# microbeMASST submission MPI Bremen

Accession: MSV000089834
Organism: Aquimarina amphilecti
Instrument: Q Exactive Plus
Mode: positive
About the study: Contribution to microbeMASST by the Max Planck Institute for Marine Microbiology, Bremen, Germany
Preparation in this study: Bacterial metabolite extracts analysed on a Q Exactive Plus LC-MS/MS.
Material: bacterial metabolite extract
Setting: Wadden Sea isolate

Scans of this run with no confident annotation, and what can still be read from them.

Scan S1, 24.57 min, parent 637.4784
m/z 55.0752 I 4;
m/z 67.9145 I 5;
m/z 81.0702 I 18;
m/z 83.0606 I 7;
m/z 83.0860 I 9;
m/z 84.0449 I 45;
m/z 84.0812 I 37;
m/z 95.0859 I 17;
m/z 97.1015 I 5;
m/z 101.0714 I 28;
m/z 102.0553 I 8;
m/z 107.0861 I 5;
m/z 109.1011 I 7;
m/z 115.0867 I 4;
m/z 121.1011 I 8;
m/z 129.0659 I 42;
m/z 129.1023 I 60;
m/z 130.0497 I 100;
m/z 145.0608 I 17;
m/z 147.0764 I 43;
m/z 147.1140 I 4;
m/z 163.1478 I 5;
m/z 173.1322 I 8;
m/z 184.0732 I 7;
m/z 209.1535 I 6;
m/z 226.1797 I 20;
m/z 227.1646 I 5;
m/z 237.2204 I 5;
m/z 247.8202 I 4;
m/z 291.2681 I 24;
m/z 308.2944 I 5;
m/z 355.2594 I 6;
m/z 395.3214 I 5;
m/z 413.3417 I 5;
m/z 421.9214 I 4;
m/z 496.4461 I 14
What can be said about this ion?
Fragments with one fitting formula: 130.0497 C5H8NO3+, 129.1023 C6H13N2O+, 84.0449 C4H6NO+. Possible markers: 84.0449 (glutamate or glutamine fragment).

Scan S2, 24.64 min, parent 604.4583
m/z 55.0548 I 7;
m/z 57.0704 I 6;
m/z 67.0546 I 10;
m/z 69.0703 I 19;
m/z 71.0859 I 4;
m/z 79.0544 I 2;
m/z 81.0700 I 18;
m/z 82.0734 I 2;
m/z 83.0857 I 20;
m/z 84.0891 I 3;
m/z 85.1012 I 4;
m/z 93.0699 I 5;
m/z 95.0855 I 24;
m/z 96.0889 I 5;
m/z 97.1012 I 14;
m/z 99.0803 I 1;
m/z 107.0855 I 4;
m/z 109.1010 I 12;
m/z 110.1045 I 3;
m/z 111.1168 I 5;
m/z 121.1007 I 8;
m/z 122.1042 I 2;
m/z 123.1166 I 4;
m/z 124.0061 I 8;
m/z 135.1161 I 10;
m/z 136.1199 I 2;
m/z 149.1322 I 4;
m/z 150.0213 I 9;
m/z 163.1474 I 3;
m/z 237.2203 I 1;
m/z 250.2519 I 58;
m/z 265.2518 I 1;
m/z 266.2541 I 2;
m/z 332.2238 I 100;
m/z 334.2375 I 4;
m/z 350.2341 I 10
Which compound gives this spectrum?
Ion C33H66NO6S+, likely [M+H]+ of C33H65NO6S; structure open. Estimated probability 0.73.
Structure candidates for C33H65NO6S [M+H]+, most likely first: CC(C)CCCCCCCCCC=CC(O)C(CS(=O)(=O)O)NC(=O)C(O)CCCCCCCCCCCC(C)C (in silico), p=16% | other, p=84%

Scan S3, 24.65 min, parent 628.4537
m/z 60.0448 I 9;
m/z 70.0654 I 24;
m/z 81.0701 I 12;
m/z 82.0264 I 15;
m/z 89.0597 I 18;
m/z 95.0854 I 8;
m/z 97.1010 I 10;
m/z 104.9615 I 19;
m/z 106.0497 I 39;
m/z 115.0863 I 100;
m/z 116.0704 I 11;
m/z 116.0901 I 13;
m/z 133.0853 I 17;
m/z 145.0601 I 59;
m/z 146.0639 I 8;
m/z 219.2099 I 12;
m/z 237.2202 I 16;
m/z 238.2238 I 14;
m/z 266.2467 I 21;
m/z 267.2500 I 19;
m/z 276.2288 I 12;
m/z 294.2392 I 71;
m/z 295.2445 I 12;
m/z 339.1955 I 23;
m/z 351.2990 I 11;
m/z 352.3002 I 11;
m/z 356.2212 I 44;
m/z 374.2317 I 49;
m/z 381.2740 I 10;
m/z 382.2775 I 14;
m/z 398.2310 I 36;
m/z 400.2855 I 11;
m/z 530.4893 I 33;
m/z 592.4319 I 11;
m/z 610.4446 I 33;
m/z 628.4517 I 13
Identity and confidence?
Neutral losses: H2O to 610.4446. Best ion formula, uncertain: C36H63NNaO6+. Another ion of the same compound would help confirm this. Estimated probability 0.61.

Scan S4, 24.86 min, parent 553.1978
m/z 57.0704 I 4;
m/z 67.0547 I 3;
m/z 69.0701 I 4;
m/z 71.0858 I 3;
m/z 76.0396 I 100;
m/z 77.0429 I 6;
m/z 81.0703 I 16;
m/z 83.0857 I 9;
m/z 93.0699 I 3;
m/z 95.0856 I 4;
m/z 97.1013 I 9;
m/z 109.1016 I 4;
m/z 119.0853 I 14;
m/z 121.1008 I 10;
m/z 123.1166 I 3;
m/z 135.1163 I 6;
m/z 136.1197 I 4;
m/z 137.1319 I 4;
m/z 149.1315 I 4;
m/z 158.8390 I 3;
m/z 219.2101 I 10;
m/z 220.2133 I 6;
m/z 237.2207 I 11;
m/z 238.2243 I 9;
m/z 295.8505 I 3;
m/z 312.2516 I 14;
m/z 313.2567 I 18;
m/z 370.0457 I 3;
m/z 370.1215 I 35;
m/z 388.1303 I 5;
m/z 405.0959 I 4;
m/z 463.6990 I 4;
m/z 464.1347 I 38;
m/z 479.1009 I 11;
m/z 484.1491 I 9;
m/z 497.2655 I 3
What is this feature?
Fragments with one fitting formula: 119.0853 C9H11+, 81.0703 C6H9+, 76.0396 C2H6NO2+.

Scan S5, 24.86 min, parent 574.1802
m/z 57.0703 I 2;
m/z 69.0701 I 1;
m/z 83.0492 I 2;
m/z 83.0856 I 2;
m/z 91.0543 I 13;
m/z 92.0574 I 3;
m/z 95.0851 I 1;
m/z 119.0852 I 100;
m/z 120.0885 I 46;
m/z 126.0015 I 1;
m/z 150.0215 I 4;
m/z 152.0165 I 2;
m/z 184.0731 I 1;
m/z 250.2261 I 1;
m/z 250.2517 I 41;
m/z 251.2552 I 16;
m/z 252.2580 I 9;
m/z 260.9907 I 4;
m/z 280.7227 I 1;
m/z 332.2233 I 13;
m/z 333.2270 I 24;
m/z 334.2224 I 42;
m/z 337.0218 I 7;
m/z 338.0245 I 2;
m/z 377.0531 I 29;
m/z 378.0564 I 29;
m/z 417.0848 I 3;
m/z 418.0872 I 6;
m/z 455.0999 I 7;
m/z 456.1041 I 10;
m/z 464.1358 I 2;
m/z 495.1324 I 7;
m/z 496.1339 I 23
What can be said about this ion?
Fragments with one fitting formula: 119.0852 C9H11+, 91.0543 C7H7+.

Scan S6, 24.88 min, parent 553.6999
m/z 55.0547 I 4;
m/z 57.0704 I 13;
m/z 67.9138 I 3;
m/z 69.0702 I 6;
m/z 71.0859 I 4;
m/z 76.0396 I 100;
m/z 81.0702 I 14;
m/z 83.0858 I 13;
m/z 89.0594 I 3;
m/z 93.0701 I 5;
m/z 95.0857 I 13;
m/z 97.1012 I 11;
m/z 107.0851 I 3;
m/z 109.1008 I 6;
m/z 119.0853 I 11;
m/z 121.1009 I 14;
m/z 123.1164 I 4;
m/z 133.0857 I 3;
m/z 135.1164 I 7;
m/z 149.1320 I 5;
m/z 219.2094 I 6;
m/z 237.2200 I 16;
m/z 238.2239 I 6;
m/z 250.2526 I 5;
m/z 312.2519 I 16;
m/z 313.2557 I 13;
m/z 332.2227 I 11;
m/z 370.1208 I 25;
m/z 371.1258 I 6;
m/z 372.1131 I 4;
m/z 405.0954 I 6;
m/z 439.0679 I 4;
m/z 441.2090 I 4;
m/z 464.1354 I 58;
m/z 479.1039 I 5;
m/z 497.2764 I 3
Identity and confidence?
Fragments with one fitting formula: 121.1009 C9H13+, 81.0702 C6H9+, 76.0396 C2H6NO2+.

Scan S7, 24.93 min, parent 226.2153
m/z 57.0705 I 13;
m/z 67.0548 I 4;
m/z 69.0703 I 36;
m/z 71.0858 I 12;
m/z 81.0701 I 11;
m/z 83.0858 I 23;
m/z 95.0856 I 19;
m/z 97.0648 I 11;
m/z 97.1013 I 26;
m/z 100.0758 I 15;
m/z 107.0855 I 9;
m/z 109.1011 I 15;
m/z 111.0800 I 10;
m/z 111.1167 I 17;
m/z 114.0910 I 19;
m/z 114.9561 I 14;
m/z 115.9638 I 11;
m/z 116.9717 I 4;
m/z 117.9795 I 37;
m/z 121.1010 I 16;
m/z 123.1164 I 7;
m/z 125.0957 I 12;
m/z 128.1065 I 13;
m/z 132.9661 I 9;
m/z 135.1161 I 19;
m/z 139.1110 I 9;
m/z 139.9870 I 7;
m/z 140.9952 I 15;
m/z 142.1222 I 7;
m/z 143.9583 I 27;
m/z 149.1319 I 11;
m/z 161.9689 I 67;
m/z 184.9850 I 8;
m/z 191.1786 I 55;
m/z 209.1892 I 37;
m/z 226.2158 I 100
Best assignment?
Neutral losses: NH3 to 209.1892, H2O + NH3 to 191.1786. Best ion formula, uncertain: C14H28NO+. Estimated probability 0.85.

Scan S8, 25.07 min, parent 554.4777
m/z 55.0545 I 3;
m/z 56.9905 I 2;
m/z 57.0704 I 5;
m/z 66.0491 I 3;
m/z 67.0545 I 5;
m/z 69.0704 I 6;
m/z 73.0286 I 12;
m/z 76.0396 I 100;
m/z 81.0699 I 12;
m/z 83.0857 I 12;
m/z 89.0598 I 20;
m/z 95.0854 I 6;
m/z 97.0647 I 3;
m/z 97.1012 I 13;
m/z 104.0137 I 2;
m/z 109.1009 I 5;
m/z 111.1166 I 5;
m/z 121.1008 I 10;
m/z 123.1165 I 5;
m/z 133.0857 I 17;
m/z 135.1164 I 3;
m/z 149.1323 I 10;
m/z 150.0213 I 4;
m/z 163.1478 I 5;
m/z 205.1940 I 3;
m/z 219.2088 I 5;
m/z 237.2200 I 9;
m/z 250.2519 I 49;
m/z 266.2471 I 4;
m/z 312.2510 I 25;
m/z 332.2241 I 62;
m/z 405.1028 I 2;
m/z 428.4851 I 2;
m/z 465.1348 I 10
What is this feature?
Fragments with one fitting formula: 133.0857 C6H13O3+, 89.0598 C4H9O2+, 76.0396 C2H6NO2+. Possible markers: 133.0857 (polyethylene glycol unit), 89.0598 (polyethylene glycol unit).

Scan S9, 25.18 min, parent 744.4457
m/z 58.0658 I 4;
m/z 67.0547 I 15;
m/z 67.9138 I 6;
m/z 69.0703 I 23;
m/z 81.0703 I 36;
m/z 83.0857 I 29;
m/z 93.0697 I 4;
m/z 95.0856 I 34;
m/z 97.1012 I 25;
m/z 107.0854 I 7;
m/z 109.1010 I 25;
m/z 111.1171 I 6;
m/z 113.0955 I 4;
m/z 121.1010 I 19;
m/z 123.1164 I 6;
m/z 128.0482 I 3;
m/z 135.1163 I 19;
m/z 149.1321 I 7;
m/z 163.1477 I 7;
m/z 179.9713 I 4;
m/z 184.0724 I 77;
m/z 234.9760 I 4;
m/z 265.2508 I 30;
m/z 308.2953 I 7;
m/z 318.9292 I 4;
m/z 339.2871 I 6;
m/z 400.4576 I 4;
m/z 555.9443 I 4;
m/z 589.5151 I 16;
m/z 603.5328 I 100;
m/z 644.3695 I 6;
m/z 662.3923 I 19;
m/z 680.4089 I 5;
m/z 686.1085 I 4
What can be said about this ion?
Fragments with one fitting formula: 95.0856 C7H11+, 83.0857 C6H11+, 81.0703 C6H9+.

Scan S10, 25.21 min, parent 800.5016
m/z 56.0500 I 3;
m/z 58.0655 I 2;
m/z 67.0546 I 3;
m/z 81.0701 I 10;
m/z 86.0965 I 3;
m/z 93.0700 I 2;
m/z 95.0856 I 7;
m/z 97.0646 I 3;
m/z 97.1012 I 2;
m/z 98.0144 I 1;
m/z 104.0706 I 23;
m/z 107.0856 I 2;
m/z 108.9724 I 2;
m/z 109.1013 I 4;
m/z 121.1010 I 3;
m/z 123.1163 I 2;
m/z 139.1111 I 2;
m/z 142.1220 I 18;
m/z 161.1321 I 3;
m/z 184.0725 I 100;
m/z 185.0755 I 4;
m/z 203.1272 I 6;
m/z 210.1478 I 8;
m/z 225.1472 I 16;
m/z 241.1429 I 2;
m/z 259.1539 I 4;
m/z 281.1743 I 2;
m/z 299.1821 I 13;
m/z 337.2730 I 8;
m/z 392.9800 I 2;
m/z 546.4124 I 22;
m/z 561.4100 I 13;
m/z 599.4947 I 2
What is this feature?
Tentatively the lipid PS 36:4;O (C42H74NO11P, [M+H]+). Estimated probability 0.53.

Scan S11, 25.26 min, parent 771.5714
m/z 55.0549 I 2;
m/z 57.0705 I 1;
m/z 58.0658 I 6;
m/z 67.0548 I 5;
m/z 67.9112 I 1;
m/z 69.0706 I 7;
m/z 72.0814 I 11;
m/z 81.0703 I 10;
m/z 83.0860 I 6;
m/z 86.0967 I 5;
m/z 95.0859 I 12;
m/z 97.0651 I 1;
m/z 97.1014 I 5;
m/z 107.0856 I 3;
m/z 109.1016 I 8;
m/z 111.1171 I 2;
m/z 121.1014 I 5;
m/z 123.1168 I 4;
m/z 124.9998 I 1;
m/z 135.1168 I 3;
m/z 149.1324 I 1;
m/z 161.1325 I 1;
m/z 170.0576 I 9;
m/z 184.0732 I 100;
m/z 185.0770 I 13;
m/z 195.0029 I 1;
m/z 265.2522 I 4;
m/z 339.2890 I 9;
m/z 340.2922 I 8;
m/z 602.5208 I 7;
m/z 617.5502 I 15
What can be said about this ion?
Likely the lipid PE 38:3 (C43H80NO8P, [M+H]+). What was isolated is the M+1 isotope of that ion. Estimated probability 0.79.

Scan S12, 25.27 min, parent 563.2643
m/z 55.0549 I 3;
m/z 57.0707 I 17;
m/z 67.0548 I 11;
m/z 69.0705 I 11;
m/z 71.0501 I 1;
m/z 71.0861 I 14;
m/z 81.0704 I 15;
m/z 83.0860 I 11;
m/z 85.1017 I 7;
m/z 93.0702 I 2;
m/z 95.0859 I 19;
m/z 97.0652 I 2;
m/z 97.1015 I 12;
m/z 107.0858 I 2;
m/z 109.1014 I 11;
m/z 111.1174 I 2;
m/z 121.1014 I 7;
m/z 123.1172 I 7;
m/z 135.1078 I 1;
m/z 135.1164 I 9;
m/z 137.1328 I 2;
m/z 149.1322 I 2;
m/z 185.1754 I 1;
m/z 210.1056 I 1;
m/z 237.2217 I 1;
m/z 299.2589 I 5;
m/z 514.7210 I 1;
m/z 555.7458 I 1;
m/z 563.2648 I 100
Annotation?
Fragments with one fitting formula: 97.1015 C7H13+, 95.0859 C7H11+, 81.0704 C6H9+.

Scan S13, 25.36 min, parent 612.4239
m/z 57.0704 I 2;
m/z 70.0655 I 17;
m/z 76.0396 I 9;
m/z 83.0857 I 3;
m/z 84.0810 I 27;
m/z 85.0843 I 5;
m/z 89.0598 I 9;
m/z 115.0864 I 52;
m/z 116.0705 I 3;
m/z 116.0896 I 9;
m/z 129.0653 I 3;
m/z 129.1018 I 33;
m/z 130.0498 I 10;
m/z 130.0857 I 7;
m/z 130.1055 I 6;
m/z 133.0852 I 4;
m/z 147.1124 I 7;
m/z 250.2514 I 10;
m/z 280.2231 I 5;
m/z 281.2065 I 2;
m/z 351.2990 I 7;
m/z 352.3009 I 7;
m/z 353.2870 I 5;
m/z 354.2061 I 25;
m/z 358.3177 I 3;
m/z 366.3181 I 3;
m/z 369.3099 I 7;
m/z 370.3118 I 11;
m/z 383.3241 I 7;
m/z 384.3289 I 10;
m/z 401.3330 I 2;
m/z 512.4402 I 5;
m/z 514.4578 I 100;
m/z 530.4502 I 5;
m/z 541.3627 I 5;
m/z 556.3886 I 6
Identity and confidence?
Fragments with one fitting formula: 129.1018 C6H13N2O+, 115.0864 C5H11N2O+, 84.0810 C5H10N+. Possible markers: 84.0810 (lysine or pipecolate immonium).

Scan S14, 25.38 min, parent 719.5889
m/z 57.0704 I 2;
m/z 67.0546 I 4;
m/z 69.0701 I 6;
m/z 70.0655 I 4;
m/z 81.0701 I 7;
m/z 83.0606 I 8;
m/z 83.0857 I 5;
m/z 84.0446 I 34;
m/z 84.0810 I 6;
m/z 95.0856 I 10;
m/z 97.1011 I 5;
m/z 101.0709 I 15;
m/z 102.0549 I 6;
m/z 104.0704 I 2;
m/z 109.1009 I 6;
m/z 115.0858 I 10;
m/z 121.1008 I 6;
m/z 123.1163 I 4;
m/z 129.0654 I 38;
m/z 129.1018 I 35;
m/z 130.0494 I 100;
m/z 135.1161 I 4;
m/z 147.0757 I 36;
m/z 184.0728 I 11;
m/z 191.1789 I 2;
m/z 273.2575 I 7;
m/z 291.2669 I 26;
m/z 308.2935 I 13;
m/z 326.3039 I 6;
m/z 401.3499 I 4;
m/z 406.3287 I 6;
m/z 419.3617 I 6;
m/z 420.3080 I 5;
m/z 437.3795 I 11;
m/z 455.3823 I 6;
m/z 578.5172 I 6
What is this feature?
Fragments with one fitting formula: 147.0757 C5H11N2O3+, 130.0494 C5H8NO3+, 129.0654 C5H9N2O2+.

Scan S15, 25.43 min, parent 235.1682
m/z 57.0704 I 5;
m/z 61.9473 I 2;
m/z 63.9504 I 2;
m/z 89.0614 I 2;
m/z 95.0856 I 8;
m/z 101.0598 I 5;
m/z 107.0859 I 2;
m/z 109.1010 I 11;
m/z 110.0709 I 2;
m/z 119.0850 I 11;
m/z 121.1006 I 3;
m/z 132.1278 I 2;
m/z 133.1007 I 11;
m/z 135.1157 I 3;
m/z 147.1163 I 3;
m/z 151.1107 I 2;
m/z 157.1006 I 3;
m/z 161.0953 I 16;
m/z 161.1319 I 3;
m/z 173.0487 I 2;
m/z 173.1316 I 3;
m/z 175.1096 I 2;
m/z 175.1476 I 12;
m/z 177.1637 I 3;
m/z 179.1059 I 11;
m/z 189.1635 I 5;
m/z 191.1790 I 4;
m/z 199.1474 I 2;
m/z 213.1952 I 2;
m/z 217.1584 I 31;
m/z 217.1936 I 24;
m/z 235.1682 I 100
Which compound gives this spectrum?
Neutral losses: H2O to 217.1584, CH2O2 to 189.1635, C4H8 to 179.1059, C2H4O2 to 175.1476. Ion C15H23O2+, likely [M+H]+ of C15H22O2; structure open. Estimated probability 0.87.

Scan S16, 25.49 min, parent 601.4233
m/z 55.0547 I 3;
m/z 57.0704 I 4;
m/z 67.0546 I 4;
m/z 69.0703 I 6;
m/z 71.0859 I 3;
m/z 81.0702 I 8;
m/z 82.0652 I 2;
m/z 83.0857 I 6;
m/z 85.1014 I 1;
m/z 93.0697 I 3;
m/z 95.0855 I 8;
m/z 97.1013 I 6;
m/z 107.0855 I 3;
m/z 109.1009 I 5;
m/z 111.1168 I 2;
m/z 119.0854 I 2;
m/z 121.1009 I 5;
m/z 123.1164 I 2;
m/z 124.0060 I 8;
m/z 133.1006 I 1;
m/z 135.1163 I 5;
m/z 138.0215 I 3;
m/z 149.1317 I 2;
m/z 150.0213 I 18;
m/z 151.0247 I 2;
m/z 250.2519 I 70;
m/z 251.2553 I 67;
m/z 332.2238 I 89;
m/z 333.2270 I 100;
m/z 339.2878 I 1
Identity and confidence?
Fragments with one fitting formula: 97.1013 C7H13+, 95.0855 C7H11+, 81.0702 C6H9+.
